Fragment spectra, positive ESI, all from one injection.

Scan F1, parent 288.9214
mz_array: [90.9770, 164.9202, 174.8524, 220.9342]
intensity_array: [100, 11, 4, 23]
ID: Reads as inorganic or metal-containing ion. Observed at 3.2 min.

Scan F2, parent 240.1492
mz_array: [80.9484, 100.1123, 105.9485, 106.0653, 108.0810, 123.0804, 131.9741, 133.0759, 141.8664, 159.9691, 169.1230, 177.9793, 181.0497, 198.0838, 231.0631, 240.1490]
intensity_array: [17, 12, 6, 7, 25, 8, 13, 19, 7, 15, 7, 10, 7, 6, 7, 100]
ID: Likely Ditolylguanidine, Cc1ccccc1N=C(N)Nc1ccccc1C (C15H17N3, [M+H]+). Observed at 3.0 min.

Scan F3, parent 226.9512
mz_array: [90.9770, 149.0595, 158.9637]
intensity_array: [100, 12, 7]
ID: Reads as inorganic or metal-containing ion. Observed at 3.2 min.

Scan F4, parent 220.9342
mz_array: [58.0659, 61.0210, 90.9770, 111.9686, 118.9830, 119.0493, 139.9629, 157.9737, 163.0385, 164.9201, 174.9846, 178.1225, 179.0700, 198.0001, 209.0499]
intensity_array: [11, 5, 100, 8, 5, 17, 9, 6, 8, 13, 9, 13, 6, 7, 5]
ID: Reads as inorganic or metal-containing ion. Observed at 3.1 min.

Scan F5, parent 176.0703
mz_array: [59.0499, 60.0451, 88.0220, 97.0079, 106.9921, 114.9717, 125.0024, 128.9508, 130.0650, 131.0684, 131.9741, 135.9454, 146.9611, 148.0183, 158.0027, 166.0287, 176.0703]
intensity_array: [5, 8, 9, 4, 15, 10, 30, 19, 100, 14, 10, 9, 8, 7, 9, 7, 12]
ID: Likely Indole-3-acetic acid, O=C(O)Cc1c[nH]c2ccccc12 (C10H9NO2, [M+H]+). Observed at 3.1 min.
Chance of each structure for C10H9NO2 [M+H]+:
  Indole-3-acetic acid, O=C(O)Cc1c[nH]c2ccccc12: 80%
  not listed: 20%
Peak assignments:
  60.0451 = C2H6NO+
  130.0650 = C9H8N+ indolylmethyl (quinolinium)
  176.0703 = C10H10NO2+ precursor

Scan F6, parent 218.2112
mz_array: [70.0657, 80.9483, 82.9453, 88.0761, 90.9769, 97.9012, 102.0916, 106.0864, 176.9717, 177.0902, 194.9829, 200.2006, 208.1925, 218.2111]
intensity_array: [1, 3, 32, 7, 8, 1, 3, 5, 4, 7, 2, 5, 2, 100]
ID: Ion formula C12H28NO2+; adduct and structure open. Observed at 3.1 min.

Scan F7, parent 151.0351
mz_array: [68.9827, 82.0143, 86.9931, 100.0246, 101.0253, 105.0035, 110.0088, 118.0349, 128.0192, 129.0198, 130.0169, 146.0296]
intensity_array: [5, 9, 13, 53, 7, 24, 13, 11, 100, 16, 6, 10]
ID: Reads as magnesium adduct ion (MgC5H7N2O2+). Observed at 3.1 min.

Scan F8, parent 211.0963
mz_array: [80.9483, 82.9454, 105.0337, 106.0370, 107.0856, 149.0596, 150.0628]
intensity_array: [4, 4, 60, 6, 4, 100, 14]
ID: Likely 2-(2-Hydroxyethoxy)ethyl benzoate, O=C(OCCOCCO)c1ccccc1 (C11H14O4, [M+H]+). Observed at 3.2 min.
Chance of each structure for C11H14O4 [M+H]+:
  2-(2-Hydroxyethoxy)ethyl benzoate, O=C(OCCOCCO)c1ccccc1: 75%
  not listed: 25%
Peak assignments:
  105.0337 = C7H5O+ benzoyl
  107.0856 = C8H11+
  149.0596 = C9H9O2+ (*CCOC(=O)c1ccccc1)

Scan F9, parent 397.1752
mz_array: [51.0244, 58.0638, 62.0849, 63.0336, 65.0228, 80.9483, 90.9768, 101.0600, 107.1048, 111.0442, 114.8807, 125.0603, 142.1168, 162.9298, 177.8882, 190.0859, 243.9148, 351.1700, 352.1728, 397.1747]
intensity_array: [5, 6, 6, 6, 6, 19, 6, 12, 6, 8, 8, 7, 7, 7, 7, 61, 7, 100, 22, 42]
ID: [M+H]+ of C22H24N2O5; probably Benazeprilat, O=C(O)CN1C(=O)C(NC(CCc2ccccc2)C(=O)O)CCc2ccccc21 or a near isomer. Likely class: Carboxylic acids and derivatives. Observed at 3.0 min.
Chance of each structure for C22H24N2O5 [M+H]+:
  Benazeprilat, O=C(O)CN1C(=O)C(NC(CCc2ccccc2)C(=O)O)CCc2ccccc21: 79%
  not listed: 21%
Peak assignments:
  65.0228 = CH5O3+
  101.0600 = C5H9O2+
  111.0442 = C6H7O2+
  125.0603 = C7H9O2+
  190.0859 = C11H12NO2+
  351.1700 = C21H23N2O3+
  397.1747 = C22H25N2O5+ precursor

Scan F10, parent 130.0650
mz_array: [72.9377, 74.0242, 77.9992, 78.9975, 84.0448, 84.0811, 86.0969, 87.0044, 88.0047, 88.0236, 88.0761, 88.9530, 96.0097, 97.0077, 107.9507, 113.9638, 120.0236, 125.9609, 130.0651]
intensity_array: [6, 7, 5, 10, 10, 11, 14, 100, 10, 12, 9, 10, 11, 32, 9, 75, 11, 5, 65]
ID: Ion formula C9H8N+; adduct and structure open. May be an in-source fragment. Some main peaks are unassigned, so the spectrum may be mixed. Observed at 3.0 min.

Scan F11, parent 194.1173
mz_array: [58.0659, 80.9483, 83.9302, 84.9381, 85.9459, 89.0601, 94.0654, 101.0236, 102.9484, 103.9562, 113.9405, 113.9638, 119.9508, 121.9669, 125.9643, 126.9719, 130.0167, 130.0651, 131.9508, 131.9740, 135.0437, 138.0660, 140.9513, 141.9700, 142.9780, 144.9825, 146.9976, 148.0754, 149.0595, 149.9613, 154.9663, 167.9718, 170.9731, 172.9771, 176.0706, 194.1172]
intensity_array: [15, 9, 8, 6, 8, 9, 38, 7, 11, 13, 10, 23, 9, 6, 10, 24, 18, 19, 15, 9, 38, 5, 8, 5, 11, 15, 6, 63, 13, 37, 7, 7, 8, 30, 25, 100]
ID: Ion formula C11H16NO2+; adduct and structure open. A better scan would help confirm this. Observed at 2.9 min.

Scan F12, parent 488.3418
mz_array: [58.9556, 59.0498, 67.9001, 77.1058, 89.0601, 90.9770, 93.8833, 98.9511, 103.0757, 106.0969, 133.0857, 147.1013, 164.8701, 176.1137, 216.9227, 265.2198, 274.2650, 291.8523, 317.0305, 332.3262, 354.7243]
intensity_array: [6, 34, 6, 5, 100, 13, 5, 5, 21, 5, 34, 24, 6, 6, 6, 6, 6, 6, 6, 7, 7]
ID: Ion C22H50NO10+, likely [M+NH4]+ of C22H46O10; structure open. Likely class: Organooxygen compounds. A better scan would help confirm this. Observed at 3.1 min.
Chance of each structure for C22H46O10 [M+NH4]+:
  CCCOCCOCCOCCOCCOCCOCCOCCOCCOCCOC: 25%
  COCCOCCOCCOCCOCCOCCOCCOCCOCCOC(C)C: 10%
  not listed: 65%
Peak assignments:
  59.0498 = C3H7O+
  89.0601 = C4H9O2+
  103.0757 = C5H11O2+
  133.0857 = C6H13O3+
  147.1013 = C7H15O3+

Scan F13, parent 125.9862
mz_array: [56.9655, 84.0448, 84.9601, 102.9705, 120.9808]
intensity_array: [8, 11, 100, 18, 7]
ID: Reads as calcium adduct ion (CaC3H4NO2+). Observed at 3.1 min.

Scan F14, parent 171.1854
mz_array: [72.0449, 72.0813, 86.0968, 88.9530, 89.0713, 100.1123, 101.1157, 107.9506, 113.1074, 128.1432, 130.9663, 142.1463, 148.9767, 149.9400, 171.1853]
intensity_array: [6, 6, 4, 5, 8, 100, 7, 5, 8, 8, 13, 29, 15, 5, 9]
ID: Ion C10H23N2+, likely [M+H]+ of C10H22N2; structure open. Observed at 2.9 min.
Chance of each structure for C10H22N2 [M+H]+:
  N,N,N',N'-tetraethylethene-1,2-diamine, CCN(C=CN(CC)CC)CC: 17%
  not listed: 83%
Peak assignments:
  72.0813 = C4H10N+
  86.0968 = C5H12N+
  100.1123 = C6H14N+
  113.1074 = C6H13N2+
  128.1432 = C8H18N+
  171.1853 = C10H23N2+ precursor

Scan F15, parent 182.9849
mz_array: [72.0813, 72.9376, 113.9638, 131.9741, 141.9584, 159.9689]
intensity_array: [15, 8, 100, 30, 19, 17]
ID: Reads as inorganic or metal-containing ion. Observed at 3.2 min.

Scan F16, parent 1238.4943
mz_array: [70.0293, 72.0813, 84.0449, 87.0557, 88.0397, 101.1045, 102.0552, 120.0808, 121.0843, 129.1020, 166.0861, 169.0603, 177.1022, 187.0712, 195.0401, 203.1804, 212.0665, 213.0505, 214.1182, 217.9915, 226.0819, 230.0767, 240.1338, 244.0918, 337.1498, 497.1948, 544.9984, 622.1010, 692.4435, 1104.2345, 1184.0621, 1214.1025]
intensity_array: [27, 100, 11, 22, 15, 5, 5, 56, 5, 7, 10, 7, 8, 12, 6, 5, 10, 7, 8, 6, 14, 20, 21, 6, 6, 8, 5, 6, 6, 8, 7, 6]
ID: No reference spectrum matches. Formula: undetermined. Fragments with one fitting formula: 169.0603 C7H9N2O3+, 129.1020 C6H13N2O+, 120.0808 C8H10N+, 102.0552 C4H8NO2+, 88.0397 C3H6NO2+, 87.0557 C3H7N2O+. Observed at 3.1 min.

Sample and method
Species: Homo sapiens
Mass spectrometer: Q Exactive
This injection: material: blood plasma
Project: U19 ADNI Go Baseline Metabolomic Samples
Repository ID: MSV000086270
